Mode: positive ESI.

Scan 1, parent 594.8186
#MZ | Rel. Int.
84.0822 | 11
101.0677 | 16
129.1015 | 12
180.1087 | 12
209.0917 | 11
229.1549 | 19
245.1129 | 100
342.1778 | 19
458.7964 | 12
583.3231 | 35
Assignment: No annotation. Elutes at 3.4 min.

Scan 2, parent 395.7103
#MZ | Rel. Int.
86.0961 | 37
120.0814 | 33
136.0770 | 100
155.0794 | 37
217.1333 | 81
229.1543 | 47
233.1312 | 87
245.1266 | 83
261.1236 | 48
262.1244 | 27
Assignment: By mass alone: 120.0814 C8H10N+, 86.0961 C5H12N+. Elutes at 3.0 min.

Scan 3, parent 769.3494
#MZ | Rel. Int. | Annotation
86.0945 | 13 | 
102.0557 | 11 | C4H8NO2+
110.0711 | 10 | C5H8N3+
120.0806 | 23 | C8H10N+
143.0824 | 9 | 
155.0795 | 11 | C5H12N2NaO2+
217.1383 | 12 | 
334.1705 | 10 | 
672.2972 | 10 | C34H43N5NaO8+
769.3536 | 100 | C39H50N6NaO9+ precursor
Assignment: Tentative composition C39H50N6NaO9+. This ion alone may not settle the call. Confidence 0.63. Elutes at 3.5 min.

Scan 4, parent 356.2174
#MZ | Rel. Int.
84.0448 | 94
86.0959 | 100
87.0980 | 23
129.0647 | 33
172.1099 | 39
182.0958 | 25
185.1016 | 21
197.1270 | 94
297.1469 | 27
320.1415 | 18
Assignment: Tentative composition C17H30N3O5+. Elutes at 2.9 min.

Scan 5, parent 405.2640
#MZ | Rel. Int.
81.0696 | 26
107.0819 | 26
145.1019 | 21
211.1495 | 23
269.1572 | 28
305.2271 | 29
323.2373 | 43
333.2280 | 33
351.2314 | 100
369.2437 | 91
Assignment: Likely formula C24H36O5 ([M+H]+, ion C24H37O5+). Elutes at 4.1 min.

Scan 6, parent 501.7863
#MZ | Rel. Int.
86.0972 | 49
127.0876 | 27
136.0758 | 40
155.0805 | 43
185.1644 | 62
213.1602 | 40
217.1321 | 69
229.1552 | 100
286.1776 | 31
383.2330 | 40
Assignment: By mass alone: 136.0758 C8H10NO+, 86.0972 C5H12N+. Elutes at 3.3 min.

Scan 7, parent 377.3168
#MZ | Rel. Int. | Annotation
100.1117 | 45 | C6H14N+
115.9590 | 10 | 
117.1366 | 20 | 
163.1115 | 17 | C11H15O+
174.0979 | 11 | 
214.9699 | 11 | 
219.1788 | 13 | 
248.1646 | 12 | C15H22NO2+
265.1906 | 18 | C15H25N2O2+
321.2519 | 100 | C19H33N2O2+
Assignment: Likely formula C23H40N2O2 ([M+H]+, ion C23H41N2O2+). Confidence 0.74. Elutes at 4.1 min.
Candidates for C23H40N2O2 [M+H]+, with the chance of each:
- CC(C)(C)c1cc(CCC(=O)NCCCCCCN)cc(C(C)(C)C)c1O: 0.39
- none of these: 0.61

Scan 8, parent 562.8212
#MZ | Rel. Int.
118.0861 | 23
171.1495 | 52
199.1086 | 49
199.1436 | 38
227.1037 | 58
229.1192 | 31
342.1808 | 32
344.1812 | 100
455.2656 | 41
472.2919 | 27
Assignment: By mass alone: 171.1495 C9H19N2O+, 118.0861 C5H12NO2+. Elutes at 3.1 min.

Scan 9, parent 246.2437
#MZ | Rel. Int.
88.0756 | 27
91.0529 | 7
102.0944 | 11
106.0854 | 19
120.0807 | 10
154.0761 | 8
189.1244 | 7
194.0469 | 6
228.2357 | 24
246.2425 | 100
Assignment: Tentative composition C14H32NO2+. Elutes at 3.6 min.

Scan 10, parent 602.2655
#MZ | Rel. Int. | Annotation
84.0449 | 11 | C4H6NO+
110.0682 | 14 | 
217.1328 | 100 | C13H17N2O+
218.1359 | 16 | 
243.0817 | 12 | C18H11O+
245.1281 | 35 | C14H17N2O2+
263.1388 | 11 | C14H19N2O3+
337.2257 | 12 | 
340.1320 | 20 | C15H22N3O4S+
360.1905 | 13 | 
Assignment: Likely formula C29H39N5O7S ([M+H]+, ion C29H40N5O7S+). A better scan would help confirm this. Confidence 0.89. Elutes at 3.2 min.
Candidates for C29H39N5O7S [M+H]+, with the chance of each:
- CSCCC(NC(=O)C1CCC(=O)N1)C(=O)N1CCCC1C(=O)NC(Cc1ccccc1)C(=O)N1CCCC1C(=O)O (in silico): 0.18
- none of these: 0.82

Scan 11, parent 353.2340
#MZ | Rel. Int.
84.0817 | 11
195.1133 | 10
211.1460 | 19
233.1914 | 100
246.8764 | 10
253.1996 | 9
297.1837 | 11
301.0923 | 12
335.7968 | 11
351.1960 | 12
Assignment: By mass alone: 84.0817 C5H10N+. Elutes at 4.1 min.

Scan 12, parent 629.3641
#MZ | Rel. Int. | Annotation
86.0969 | 36 | C5H12N+
120.0812 | 34 | C8H10N+
127.0873 | 75 | C6H11N2O+
129.1020 | 29 | C6H13N2O+
155.0811 | 48 | C7H11N2O2+
183.1480 | 100 | 
211.1444 | 64 | C11H19N2O2+
217.1334 | 23 | C13H17N2O+
230.1098 | 23 | 
328.2230 | 22 | C16H30N3O4+
Assignment: Tentative composition C32H49N6O7+. A better scan would help confirm this. Confidence 0.78. Elutes at 3.0 min.
Candidates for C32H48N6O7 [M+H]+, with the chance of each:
- CCC(C)C(NC(=O)C1CCCN1C(=O)C(Cc1ccccc1)NC(=O)C1CCCN1C(=O)CN)C(=O)NC(C(=O)O)C(C)C: 0.16
- none of these: 0.84

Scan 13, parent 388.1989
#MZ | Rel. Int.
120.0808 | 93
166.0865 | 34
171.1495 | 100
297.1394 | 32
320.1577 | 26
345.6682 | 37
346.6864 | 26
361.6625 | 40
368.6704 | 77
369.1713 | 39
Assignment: By mass alone: 171.1495 C9H19N2O+, 120.0808 C8H10N+. Elutes at 3.1 min.

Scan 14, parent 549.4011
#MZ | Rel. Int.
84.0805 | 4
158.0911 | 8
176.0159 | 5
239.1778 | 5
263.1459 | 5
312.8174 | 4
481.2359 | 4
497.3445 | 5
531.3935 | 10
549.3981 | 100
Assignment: Composition C30H53N4O5+; not identified further. A better scan would help confirm this. Elutes at 4.0 min.

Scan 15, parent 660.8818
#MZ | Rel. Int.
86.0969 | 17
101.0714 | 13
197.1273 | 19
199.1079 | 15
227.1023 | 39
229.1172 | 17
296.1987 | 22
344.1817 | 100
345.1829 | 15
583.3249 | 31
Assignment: By mass alone: 101.0714 C4H9N2O+, 86.0969 C5H12N+. Elutes at 3.4 min.

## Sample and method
Organism or sample type: Flavonifractor plautii
Instrument: maXis
This injection: strain: Clostridium orbiscindens 1_3_50AFAA; method: polar C18 reverse phase, positive ESI, maXis Q-ToF; medium: reinforced clostridial medium with bile salts; time: 72 h anaerobic incubation; extract: methanol; material: bacterial culture
Project: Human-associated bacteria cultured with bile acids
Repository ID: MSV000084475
